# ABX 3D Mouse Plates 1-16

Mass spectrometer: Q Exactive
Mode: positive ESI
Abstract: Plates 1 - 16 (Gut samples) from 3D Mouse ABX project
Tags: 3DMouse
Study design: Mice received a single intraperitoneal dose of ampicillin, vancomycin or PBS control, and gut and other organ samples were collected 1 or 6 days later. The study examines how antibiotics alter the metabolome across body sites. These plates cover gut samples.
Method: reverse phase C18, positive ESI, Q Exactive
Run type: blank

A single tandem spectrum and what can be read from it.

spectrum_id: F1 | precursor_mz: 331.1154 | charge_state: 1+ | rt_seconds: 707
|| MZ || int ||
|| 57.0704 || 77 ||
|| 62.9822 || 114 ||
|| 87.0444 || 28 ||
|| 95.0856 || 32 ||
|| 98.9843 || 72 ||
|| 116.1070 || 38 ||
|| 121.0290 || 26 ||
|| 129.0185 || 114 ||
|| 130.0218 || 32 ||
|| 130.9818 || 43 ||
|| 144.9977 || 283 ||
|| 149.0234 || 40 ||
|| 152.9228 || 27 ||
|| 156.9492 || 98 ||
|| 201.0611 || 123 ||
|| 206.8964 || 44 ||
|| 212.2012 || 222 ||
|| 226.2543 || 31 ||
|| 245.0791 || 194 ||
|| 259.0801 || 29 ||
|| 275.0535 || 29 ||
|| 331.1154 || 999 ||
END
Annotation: Best ion formula, uncertain: C16H20NaO6+.
